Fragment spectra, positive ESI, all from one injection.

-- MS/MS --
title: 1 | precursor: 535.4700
[93.070:1] = C7H9+
[95.085:10] = C7H11+
[97.065:1] = C6H9O+
[97.101:6] = C7H13+
[99.080:1]
[107.086:2] = C8H11+
[109.101:12] = C8H13+
[111.080:1] = C7H11O+
[111.117:4] = C8H15+
[121.101:8] = C9H13+
[123.117:6] = C9H15+
[125.133:1] = C9H17+
[135.117:6] = C10H15+
[137.133:2] = C10H17+
[149.133:2] = C11H17+
[151.148:1] = C11H19+
[153.128:1] = C10H17O+
[165.165:1] = C12H21+
[191.180:5] = C14H23+
[209.190:12] = C14H25O+
[235.242:1] = C17H31+
[253.253:7] = C17H33O+
[302.908:2]
[304.904:1]
[320.919:1]
[358.843:1]
[417.858:5]
[433.851:1]
[434.860:1]
[451.864:1]
[475.874:1]
[476.871:13]
[535.472:100] = C34H63O4+ (precursor)
Call: Ion formula probably C34H63O4+. This scan alone may not settle the call. (p = 0.88). Retention 13.8 min.

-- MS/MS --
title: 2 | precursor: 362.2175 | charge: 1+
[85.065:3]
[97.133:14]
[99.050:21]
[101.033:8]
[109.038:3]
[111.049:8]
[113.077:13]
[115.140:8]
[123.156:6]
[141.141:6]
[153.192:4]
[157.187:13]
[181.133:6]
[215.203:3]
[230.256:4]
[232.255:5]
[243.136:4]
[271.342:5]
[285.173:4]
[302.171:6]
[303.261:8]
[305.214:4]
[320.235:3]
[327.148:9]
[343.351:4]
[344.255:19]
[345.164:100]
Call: Ion formula C17H32NO7+; adduct and structure open. This scan alone may not settle the call. Retention 13.3 min.

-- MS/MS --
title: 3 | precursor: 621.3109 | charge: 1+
[117.010:18]
[147.021:2] = C5H8O3P+
[147.117:2] = C11H15+
[223.052:1] = C11H12O3P+
[244.998:1]
[271.206:1] = C19H27O+
[279.115:2] = C15H20O3P+
[307.109:2] = C16H20O4P+
[321.029:4] = C11H15O7P2+
[335.178:1] = C19H28O3P+
[359.141:1] = C20H24O4P+
[363.173:5] = C20H28O4P+
[377.092:13] = C15H23O7P2+
[397.061:1] = C17H19O7P2+
[419.235:1]
[433.155:2] = C19H31O7P2+ (loss of C14H20)
[453.124:4] = C21H27O7P2+ (loss of C12H24)
[453.258:1]
[479.175:4] = C24H33O6P2+ (loss of C9H18O)
[509.186:15] = C25H35O7P2+ (loss of C8H16)
[535.238:8] = C28H41O6P2+ (loss of C5H10O)
[565.249:17] = C29H43O7P2+ (loss of C4H8)
[591.301:4] = C32H49O6P2+ (loss of CH2O)
[621.311:100] = C33H51O7P2+ (precursor)
Call: Likely formula C33H50O7P2 ([M+H]+, ion C33H51O7P2+). This scan alone may not settle the call. (p = 0.86). Retention 13.1 min.
Possible structures for C33H50O7P2 [M+H]+ (probability): 0.29 CC(C)(C)c1ccc(OP2OCC3(CO2)COP(=O)(Oc2ccc(C(C)(C)C)cc2C(C)(C)C)OC3)c(C(C)(C)C)c1; 0.03 CC(C)(C)c1ccc(OP2(=O)OCC3(CO2)COP(=O)(c2ccc(C(C)(C)C)cc2C(C)(C)C)OC3)c(C(C)(C)C)c1 (in silico); 0.68 not listed

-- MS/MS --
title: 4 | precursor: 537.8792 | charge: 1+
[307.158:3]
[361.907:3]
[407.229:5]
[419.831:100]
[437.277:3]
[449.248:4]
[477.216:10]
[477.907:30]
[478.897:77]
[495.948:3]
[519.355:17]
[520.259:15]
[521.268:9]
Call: Reads as inorganic or metal-containing ion. (p = 0.80). Retention 13.3 min.

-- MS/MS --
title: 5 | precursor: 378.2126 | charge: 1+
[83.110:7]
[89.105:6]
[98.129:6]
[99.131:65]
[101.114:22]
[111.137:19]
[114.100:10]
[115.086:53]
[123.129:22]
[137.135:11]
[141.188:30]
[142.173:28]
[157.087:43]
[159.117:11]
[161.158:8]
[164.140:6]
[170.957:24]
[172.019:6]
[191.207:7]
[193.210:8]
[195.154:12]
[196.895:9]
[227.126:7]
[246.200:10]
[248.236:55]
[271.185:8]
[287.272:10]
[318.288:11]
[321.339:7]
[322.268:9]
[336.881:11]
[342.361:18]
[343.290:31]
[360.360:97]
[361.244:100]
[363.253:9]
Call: Ion formula probably C17H32NO8+. This scan alone may not settle the call. Retention 13.5 min.

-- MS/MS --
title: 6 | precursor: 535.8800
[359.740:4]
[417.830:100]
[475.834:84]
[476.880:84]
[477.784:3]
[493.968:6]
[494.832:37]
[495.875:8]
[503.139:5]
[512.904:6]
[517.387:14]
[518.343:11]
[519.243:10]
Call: Reads as inorganic or metal-containing ion. (p = 0.80). Retention 14.2 min.

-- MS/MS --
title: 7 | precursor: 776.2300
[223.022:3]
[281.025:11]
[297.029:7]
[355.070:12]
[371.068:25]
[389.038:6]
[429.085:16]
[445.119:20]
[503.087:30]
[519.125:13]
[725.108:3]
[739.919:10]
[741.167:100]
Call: Reads as siloxane background ion. This scan alone may not settle the call. (p = 0.93). Retention 13.9 min.

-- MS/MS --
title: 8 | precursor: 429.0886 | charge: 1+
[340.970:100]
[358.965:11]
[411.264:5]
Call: Reads as siloxane background ion. This scan alone may not settle the call. (p = 0.93). Retention 14.0 min.

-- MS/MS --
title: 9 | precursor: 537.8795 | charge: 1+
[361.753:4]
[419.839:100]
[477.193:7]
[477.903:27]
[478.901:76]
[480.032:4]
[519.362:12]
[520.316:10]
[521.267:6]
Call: Reads as inorganic or metal-containing ion. (p = 0.80). Retention 13.7 min.

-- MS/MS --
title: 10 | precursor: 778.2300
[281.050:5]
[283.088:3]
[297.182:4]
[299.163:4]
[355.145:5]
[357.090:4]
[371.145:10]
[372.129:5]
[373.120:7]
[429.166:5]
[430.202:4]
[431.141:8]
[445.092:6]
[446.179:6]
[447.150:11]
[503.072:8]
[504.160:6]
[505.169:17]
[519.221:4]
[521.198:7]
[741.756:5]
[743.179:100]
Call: Reads as siloxane background ion. This scan alone may not settle the call. (p = 0.93). Retention 13.9 min.

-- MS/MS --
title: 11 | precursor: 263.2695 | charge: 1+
[104.992:7]
[123.080:4]
[132.138:100] = C7H18NO+ (loss of C7H17NO)
[137.096:3]
[245.154:5]
Call: Ion formula probably C14H35N2O2+. (p = 0.74). Retention 13.4 min.

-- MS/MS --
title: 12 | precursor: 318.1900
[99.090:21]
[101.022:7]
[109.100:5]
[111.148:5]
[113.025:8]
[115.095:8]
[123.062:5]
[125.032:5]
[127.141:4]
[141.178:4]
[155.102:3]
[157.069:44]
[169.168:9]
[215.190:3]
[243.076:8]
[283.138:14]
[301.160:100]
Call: Ion formula C15H28NO6+; adduct and structure open. This scan alone may not settle the call. Retention 13.8 min.

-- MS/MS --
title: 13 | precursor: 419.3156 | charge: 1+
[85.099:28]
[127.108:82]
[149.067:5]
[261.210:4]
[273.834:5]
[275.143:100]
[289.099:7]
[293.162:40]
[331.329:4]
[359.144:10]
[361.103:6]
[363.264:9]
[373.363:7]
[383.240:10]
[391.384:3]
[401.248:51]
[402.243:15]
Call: Ion formula probably C26H43O4+. This scan alone may not settle the call. Some main peaks are unassigned, so the spectrum may be mixed. Retention 13.4 min.

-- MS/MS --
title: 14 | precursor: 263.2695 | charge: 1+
[104.992:8]
[132.138:100] = C7H18NO+ (loss of C7H17NO)
[245.154:5]
[245.227:3]
Call: Ion formula probably C14H35N2O2+. (p = 0.74). Retention 13.8 min.

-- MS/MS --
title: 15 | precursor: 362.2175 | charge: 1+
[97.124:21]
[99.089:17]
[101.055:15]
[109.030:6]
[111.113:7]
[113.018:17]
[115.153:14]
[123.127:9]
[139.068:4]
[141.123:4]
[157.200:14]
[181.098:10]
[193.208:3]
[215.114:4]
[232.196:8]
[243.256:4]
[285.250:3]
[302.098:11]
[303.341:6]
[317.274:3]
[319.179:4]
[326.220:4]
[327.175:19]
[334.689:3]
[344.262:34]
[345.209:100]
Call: Ion formula C17H32NO7+; adduct and structure open. This scan alone may not settle the call. Retention 13.7 min.

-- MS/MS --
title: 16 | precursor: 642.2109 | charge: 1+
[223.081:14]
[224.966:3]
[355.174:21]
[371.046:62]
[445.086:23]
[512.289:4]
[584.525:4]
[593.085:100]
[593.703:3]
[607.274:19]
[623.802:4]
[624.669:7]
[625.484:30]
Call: Reads as siloxane background ion. This scan alone may not settle the call. (p = 0.93). Retention 13.3 min.

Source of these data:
Source: Homo sapiens
Mass spectrometer: LTQ Velos ETD
Material: blood plasma
Method: LC-MS/MS lipidomics, positive mode
Clinical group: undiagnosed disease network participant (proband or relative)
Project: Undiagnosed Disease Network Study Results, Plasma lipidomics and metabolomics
